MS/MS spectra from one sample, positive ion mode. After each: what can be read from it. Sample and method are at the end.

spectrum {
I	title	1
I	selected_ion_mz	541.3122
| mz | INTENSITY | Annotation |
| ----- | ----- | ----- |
| 70.0290 | 66 | C3H4NO+ |
| 81.0704 | 4 | C6H9+ |
| 90.0555 | 17 | C3H8NO2+ |
| 95.0862 | 6 | C7H11+ |
| 109.1019 | 6 | C8H13+ |
| 141.0661 | 30 | C6H9N2O2+ |
| 159.0767 | 100 | C6H11N2O3+ |
| 160.0795 | 5 |  |
| 287.2000 | 3 |  |
| 330.2431 | 4 | C21H32NO2+ |
| 337.2383 | 10 | C20H33O4+ |
| 348.2540 | 6 | C21H34NO3+ (C6H11NO6 lost) |
| 362.2690 | 5 | C22H36NO3+ (C5H9NO6 lost) |
| 380.2798 | 4 | C22H38NO4+ (C5H7NO5 lost) |
| 406.2577 | 3 |  |
| 452.2643 | 75 | C24H38NO7+ (C3H7NO2 lost) |
| 453.2684 | 19 |  |
| 541.3124 | 13 | precursor |
}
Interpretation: Best ion formula, uncertain: C27H45N2O9+. Confidence 0.68. Eluted at 10.2 min.

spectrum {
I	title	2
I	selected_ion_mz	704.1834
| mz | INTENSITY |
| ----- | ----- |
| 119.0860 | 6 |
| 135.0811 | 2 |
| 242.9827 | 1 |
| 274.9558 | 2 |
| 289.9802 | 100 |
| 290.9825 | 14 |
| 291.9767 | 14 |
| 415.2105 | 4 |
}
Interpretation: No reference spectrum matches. Ranked ion formulas (unconfirmed): C32H34NO17+ 0.24. Low-mass fragments fit 119.0860 C9H11+. Eluted at 10.2 min.

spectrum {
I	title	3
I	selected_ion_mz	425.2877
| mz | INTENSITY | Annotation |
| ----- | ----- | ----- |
| 119.0859 | 3 | C9H11+ |
| 171.0615 | 5 | C6H12NaO4+ |
| 173.0780 | 4 | C6H14NaO4+ |
| 215.0885 | 52 | C8H16NaO5+ |
| 216.0912 | 5 |  |
| 217.1041 | 8 | C8H18NaO5+ |
| 425.2859 | 100 | precursor |
}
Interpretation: Likely formula C22H42O6 ([M+Na]+, ion C22H42NaO6+). Confidence 0.76. Eluted at 10.3 min.

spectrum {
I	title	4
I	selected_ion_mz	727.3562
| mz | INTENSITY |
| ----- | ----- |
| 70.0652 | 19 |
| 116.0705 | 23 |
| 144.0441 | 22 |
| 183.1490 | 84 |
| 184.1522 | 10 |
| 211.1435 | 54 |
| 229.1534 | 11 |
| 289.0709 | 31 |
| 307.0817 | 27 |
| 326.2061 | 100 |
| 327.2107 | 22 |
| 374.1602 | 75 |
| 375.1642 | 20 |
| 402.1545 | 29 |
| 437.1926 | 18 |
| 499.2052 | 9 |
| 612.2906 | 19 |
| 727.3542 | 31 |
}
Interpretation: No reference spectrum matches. No formula scored well. Low-mass fragments fit 116.0705 C5H10NO2+, 70.0652 C4H8N+. Often a marker: 70.0652 (proline immonium); isomers are possible. Eluted at 10.4 min.

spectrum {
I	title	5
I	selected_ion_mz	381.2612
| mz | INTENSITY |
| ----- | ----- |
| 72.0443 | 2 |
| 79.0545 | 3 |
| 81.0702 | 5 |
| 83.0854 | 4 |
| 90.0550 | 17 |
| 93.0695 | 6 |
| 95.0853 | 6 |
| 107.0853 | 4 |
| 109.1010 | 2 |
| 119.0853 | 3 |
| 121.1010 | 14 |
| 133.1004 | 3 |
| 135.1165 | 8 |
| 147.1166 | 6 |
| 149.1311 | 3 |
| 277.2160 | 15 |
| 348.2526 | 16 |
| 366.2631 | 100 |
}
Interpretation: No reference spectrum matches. No formula scored well. Low-mass fragments fit 90.0550 C3H8NO2+, 81.0702 C6H9+. Eluted at 10.4 min.

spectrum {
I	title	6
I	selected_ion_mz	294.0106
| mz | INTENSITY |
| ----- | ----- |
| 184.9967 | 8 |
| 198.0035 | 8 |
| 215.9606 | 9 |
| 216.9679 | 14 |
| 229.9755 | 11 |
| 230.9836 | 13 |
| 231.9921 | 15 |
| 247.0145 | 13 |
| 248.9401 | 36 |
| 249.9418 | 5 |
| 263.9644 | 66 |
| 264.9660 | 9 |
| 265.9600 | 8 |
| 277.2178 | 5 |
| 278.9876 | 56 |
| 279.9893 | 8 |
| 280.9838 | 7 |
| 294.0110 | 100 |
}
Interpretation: Likely inorganic or metal-containing ion. Confidence 0.80. Eluted at 10.5 min.

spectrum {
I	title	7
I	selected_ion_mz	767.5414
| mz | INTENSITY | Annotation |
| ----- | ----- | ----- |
| 90.0552 | 15 | C3H8NO2+ |
| 121.1010 | 2 |  |
| 135.1171 | 3 |  |
| 241.1946 | 1 |  |
| 259.2054 | 3 |  |
| 277.2165 | 24 | C18H29O2+ |
| 278.2195 | 4 |  |
| 295.2271 | 2 |  |
| 306.2430 | 4 |  |
| 324.2538 | 2 |  |
| 348.2537 | 18 | C21H34NO3+ |
| 349.2568 | 5 |  |
| 366.2635 | 59 | C21H36NO4+ |
| 367.2675 | 12 |  |
| 368.2719 | 2 |  |
| 384.2742 | 100 | C21H38NO5+ |
| 385.2772 | 20 |  |
| 386.2792 | 3 |  |
}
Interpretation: Best ion formula, uncertain: C42H75N2O10+. Confidence 0.71. Eluted at 10.5 min.

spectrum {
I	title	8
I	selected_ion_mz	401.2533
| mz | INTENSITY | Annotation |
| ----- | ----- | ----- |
| 81.0697 | 12 | C6H9+ |
| 91.0545 | 6 | C7H7+ |
| 93.0705 | 9 | C7H9+ |
| 95.0854 | 11 | C7H11+ |
| 107.0859 | 6 | C8H11+ |
| 109.1010 | 5 | C8H13+ |
| 119.0846 | 6 | C9H11+ |
| 121.0649 | 5 | C8H9O+ |
| 121.1014 | 10 | C9H13+ |
| 135.1177 | 7 | C10H15+ |
| 147.0809 | 7 | C10H11O+ |
| 287.2009 | 10 | C19H27O2+ (C2H10O5 lost) |
| 305.2101 | 10 | C19H29O3+ (C2H8O4 lost) |
| 319.2275 | 6 | C20H31O3+ (CH6O4 lost) |
| 337.2371 | 100 | C20H33O4+ (CH2O2 + H2O lost) |
| 338.2421 | 18 |  |
}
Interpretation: Likely formula C21H36O7 ([M+H]+, ion C21H37O7+). Confidence 0.77. Eluted at 10.5 min.

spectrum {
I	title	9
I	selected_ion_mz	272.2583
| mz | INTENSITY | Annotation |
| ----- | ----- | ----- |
| 69.0703 | 2 |  |
| 83.0857 | 5 | C6H11+ (C10H23NO2 lost) |
| 97.1013 | 3 |  |
| 167.0613 | 2 |  |
| 226.2527 | 100 | C15H32N+ (CH2O2 lost) |
| 227.2562 | 16 |  |
| 228.2595 | 1 |  |
| 272.2582 | 31 | precursor |
}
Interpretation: Tentatively 2-aminohexadecanoic acid, CCCCCCCCCCCCCCC(N)C(=O)O or a related isomer (C16H33NO2, [M+H]+). Confidence 0.53. Eluted at 10.7 min.
Ranked candidates for C16H33NO2 [M+H]+: 0.53 2-aminohexadecanoic acid, CCCCCCCCCCCCCCC(N)C(=O)O; 0.47 not listed

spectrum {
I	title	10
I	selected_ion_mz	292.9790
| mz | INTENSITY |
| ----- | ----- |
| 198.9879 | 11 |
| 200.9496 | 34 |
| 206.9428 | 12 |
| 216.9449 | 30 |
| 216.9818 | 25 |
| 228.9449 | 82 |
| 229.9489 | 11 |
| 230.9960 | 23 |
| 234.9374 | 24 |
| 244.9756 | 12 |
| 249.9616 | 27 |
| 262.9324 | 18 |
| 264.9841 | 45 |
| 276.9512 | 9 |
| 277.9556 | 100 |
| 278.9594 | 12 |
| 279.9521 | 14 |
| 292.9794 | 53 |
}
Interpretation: Likely inorganic or metal-containing ion. Confidence 0.80. Eluted at 10.8 min.

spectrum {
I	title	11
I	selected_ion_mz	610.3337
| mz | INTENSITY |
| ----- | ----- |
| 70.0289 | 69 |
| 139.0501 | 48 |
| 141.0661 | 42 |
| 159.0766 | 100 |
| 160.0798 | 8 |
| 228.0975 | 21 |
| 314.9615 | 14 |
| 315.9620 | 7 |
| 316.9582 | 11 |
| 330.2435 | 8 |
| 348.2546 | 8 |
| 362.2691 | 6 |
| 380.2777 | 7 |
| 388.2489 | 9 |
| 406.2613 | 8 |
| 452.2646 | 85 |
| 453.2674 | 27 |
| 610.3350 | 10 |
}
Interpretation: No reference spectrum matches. No formula scored well. Low-mass fragments fit 70.0289 C3H4NO+. Eluted at 10.8 min.

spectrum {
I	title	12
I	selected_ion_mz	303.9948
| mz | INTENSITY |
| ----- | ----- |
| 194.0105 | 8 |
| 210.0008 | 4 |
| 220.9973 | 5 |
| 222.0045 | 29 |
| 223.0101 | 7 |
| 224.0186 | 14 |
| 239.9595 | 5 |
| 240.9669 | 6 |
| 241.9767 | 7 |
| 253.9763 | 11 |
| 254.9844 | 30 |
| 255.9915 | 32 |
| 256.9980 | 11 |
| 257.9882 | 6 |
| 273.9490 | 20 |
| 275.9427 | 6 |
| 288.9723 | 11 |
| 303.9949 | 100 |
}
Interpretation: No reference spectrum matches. Ranked ion formulas (unconfirmed): C10H10NO6S2+ 0.40. Precursor loses CH2O2 to 257.9882, CH4S to 255.9915. Eluted at 10.9 min.

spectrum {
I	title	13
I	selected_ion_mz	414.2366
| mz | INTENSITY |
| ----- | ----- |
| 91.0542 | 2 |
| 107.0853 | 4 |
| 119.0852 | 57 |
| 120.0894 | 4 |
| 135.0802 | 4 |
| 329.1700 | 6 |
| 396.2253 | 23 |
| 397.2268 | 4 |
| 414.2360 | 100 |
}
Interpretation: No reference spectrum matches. Ranked ion formulas (unconfirmed): C23H32N3O4+ 0.72; C17H36NO10+ 0.24. If right, neutral C23H31N3O4, [M+H]+. Assuming C23H32N3O4+: fragments: 396.2253 C23H30N3O3+, 135.0802 C9H11O+, 119.0852 C9H11+, 107.0853 C8H11+. Precursor loses H2O to 396.2253. Eluted at 10.9 min.

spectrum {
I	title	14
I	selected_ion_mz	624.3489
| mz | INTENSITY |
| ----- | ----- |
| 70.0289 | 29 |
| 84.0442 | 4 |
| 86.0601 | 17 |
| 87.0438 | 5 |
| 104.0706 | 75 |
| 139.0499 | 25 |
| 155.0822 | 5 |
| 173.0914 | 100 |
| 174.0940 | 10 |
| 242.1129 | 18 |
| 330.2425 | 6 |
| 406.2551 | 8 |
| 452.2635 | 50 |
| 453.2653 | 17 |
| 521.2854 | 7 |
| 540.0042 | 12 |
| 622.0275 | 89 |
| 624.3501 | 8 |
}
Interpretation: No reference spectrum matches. No formula scored well. Low-mass fragments fit 104.0706 C4H10NO2+, 87.0438 C4H7O2+, 86.0601 C4H8NO+, 70.0289 C3H4NO+. Eluted at 10.9 min.

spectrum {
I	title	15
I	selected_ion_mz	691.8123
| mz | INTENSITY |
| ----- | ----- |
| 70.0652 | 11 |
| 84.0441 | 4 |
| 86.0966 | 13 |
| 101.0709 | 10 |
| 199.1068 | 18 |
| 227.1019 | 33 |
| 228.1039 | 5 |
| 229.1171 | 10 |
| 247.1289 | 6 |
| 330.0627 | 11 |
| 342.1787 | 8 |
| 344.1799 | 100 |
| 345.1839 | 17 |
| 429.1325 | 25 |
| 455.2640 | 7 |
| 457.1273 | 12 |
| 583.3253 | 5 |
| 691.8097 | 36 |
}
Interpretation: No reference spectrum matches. No formula scored well. Low-mass fragments fit 101.0709 C4H9N2O+, 86.0966 C5H12N+, 70.0652 C4H8N+. Eluted at 11.0 min.

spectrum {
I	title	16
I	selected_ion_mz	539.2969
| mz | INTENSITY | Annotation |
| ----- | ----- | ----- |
| 70.0287 | 100 | C3H4NO+ |
| 81.0703 | 9 | C6H9+ |
| 93.0693 | 5 | C7H9+ |
| 95.0850 | 11 | C7H11+ |
| 109.1014 | 7 | C8H13+ |
| 113.0706 | 15 | C5H9N2O+ |
| 139.0504 | 56 | C6H7N2O2+ |
| 157.0605 | 32 | C6H9N2O3+ |
| 319.2281 | 7 | C20H31O3+ |
| 330.2432 | 9 | C21H32NO2+ |
| 337.2365 | 38 |  |
| 338.2400 | 9 |  |
| 348.2534 | 13 | C21H34NO3+ (C6H9NO6 lost) |
| 362.2682 | 8 | C22H36NO3+ (C5H7NO6 lost) |
| 380.2779 | 9 | C22H38NO4+ (C5H5NO5 lost) |
| 388.2487 | 11 | C23H34NO4+ (C4H9NO5 lost) |
| 452.2639 | 64 | C24H38NO7+ (C3H5NO2 lost) |
| 453.2687 | 16 |  |
}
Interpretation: Best ion formula, uncertain: C27H43N2O9+. Confidence 0.59. Eluted at 11.3 min.

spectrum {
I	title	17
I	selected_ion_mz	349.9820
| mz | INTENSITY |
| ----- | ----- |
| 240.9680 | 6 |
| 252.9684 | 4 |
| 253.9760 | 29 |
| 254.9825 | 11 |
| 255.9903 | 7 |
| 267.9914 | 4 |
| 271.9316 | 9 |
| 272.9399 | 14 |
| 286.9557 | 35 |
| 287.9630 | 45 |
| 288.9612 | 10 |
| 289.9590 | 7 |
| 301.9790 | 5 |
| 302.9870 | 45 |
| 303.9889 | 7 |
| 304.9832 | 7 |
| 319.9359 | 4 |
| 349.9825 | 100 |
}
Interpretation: Likely inorganic or metal-containing ion. Confidence 0.80. Eluted at 12.1 min.

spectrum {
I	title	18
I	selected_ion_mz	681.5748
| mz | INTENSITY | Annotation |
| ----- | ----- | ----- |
| 70.0649 | 4 |  |
| 115.0861 | 22 | C5H11N2O+ |
| 116.0695 | 4 |  |
| 133.0969 | 1 |  |
| 159.0751 | 1 |  |
| 231.1428 | 3 |  |
| 350.2569 | 3 |  |
| 350.7582 | 2 |  |
| 352.2857 | 4 |  |
| 353.2654 | 100 |  |
| 354.2697 | 8 |  |
| 515.3950 | 5 |  |
| 515.8967 | 2 |  |
| 681.5768 | 16 | precursor |
}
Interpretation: Tentatively CCCCCCCCCCCCCC(CC(=O)NC(CCCN)C(=O)O)OC(=O)C(O)CCCCCCCCC1CC1CCCCCC or a related isomer (C40H76N2O6, [M+H]+). Confidence 0.51. Eluted at 14.7 min.
Ranked candidates for C40H76N2O6 [M+H]+: 0.32 CCCCCCCCCCCCCC(CC(=O)NC(CCCN)C(=O)O)OC(=O)C(O)CCCCCCCCC1CC1CCCCCC; 0.32 CCCCCCCCCCCCCC(CC(=O)NC(CCCN)C(=O)O)OC(=O)CC(O)CCCCCCCC1CC1CCCCCC; 0.36 not listed

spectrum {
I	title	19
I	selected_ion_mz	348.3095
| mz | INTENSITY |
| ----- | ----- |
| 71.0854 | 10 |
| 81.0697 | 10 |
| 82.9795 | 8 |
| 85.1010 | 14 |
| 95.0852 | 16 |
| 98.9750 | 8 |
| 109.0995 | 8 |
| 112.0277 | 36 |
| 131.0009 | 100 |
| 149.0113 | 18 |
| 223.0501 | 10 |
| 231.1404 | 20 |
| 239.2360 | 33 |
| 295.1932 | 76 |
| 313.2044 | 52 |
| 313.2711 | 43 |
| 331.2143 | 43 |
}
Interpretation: The ion is C19H42NO4+. Much of the strong signal is not assigned to this ion. Eluted at 14.7 min.

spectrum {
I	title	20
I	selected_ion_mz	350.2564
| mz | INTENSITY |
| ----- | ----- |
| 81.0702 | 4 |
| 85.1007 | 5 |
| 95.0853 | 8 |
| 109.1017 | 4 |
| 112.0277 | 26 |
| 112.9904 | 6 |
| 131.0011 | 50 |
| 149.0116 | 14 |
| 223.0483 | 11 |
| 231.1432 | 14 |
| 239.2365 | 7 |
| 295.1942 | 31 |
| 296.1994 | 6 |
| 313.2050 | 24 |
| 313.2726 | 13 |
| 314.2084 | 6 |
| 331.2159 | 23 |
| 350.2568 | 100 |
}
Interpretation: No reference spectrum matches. No formula scored well. Low-mass fragments fit 109.1017 C8H13+, 85.1007 C6H13+, 81.0702 C6H9+. Eluted at 14.8 min.

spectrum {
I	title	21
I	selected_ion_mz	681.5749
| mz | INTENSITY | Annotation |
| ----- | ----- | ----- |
| 70.0650 | 19 | C4H8N+ |
| 115.0863 | 100 | C5H11N2O+ |
| 116.0703 | 25 | C5H10NO2+ |
| 116.0887 | 6 |  |
| 133.0974 | 6 | C5H13N2O2+ |
| 141.0655 | 3 |  |
| 159.0760 | 6 | C6H11N2O3+ |
| 237.2218 | 5 | C16H29O+ |
| 333.2892 | 4 | C21H37N2O+ |
| 351.2996 | 6 | C21H39N2O2+ |
| 352.2840 | 15 | C21H38NO3+ |
| 353.2847 | 4 |  |
| 369.3105 | 6 | C21H41N2O3+ |
| 681.5789 | 47 | precursor |
}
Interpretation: Tentatively CCCCCCCCCCCCCC(CC(=O)NC(CCCN)C(=O)O)OC(=O)CC(O)CCCCCCCC1CC1CCCCCC or a related isomer (C40H76N2O6, [M+H]+). Likely class: Carboxylic acids and derivatives. Confidence 0.53. Eluted at 15.2 min.
Ranked candidates for C40H76N2O6 [M+H]+: 0.30 CCCCCCCCCCCCCC(CC(=O)NC(CCCN)C(=O)O)OC(=O)C(O)CCCCCCCCC1CC1CCCCCC; 0.30 CCCCCCCCCCCCCC(CC(=O)NC(CCCN)C(=O)O)OC(=O)CC(O)CCCCCCCC1CC1CCCCCC; 0.40 not listed

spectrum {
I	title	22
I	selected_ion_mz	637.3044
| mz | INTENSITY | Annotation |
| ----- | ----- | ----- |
| 83.0489 | 5 | C5H7O+ |
| 147.1161 | 22 | C11H15+ |
| 163.0148 | 4 | C5H8O4P+ |
| 189.1627 | 3 |  |
| 239.0460 | 13 |  |
| 260.9919 | 3 |  |
| 295.1083 | 5 |  |
| 337.0224 | 89 |  |
| 338.0261 | 10 |  |
| 393.0851 | 69 | C15H23O8P2+ |
| 394.0885 | 11 |  |
| 469.1165 | 12 | C21H27O8P2+ (C12H24 lost) |
| 470.1198 | 3 |  |
| 525.1794 | 26 | C25H35O8P2+ (C8H16 lost) |
| 526.1814 | 7 |  |
| 581.2415 | 34 | C29H43O8P2+ (C4H8 lost) |
| 582.2443 | 11 |  |
| 637.3030 | 100 | precursor |
}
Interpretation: Best ion formula, uncertain: C33H51O8P2+. Confidence 0.58. Eluted at 15.9 min.
Ranked candidates for C33H50O8P2 [M+H]+: 0.47 CC(C)(C)c1ccc(OP2(=O)OCC3(CO2)COP(=O)(Oc2ccc(C(C)(C)C)cc2C(C)(C)C)OC3)c(C(C)(C)C)c1; 0.53 not listed

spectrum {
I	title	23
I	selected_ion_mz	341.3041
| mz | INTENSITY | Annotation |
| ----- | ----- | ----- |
| 83.0854 | 5 | C6H11+ |
| 95.0854 | 10 | C7H11+ |
| 109.1016 | 8 | C8H13+ |
| 341.3059 | 100 | precursor |
}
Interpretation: A weak lead: MG O-18:2, C21H40O3, [M+H]+. Confidence 0.53. Eluted at 16.1 min.

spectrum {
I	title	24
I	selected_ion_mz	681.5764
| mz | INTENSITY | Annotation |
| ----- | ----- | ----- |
| 70.0649 | 16 | C4H8N+ |
| 115.0863 | 100 | C5H11N2O+ |
| 116.0703 | 19 | C5H10NO2+ |
| 133.0965 | 7 | C5H13N2O2+ |
| 333.2871 | 4 |  |
| 351.3011 | 8 |  |
| 352.2838 | 13 | C21H38NO3+ |
| 353.2900 | 6 |  |
| 369.3107 | 9 |  |
| 681.5770 | 55 | precursor |
}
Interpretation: Tentatively CCCCCCCCCCCCCC(CC(=O)NC(CCCN)C(=O)O)OC(=O)CC(O)CCCCCCCC1CC1CCCCCC or a related isomer (C40H76N2O6, [M+H]+). Confidence 0.53. Eluted at 16.3 min.
Ranked candidates for C40H76N2O6 [M+H]+: 0.30 CCCCCCCCCCCCCC(CC(=O)NC(CCCN)C(=O)O)OC(=O)C(O)CCCCCCCCC1CC1CCCCCC; 0.30 CCCCCCCCCCCCCC(CC(=O)NC(CCCN)C(=O)O)OC(=O)CC(O)CCCCCCCC1CC1CCCCCC; 0.40 not listed

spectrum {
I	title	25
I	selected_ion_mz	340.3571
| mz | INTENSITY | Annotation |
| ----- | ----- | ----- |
| 69.0697 | 1 | C5H9+ |
| 74.0609 | 4 | C3H8NO+ |
| 81.0692 | 1 | C6H9+ |
| 83.0865 | 2 | C6H11+ |
| 88.0759 | 16 | C4H10NO+ |
| 97.1021 | 2 | C7H13+ |
| 100.0750 | 2 | C5H10NO+ |
| 102.0915 | 8 | C5H12NO+ |
| 111.0811 | 1 | C7H11O+ |
| 116.1066 | 3 | C6H14NO+ |
| 340.3575 | 100 | precursor |
}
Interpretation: Tentatively Docosanamide, CCCCCCCCCCCCCCCCCCCCCC(N)=O or a related isomer (C22H45NO, [M+H]+). Confidence 0.67. Eluted at 19.2 min.
Ranked candidates for C22H45NO [M+H]+: 0.67 Docosanamide, CCCCCCCCCCCCCCCCCCCCCC(N)=O; 0.04 amylamine-C17:0, CCCCCCCCCCCCCCCCC(=O)NCCCCC; 0.29 not listed

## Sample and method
Source: Burkholderia
MS platform: impact
Strain: Burkholderia cenocepacia J2315
Time: 48 h
Medium: LB
Extract: solid-phase extraction
Dataset: Burkholderia trimethoprim LB
Accession: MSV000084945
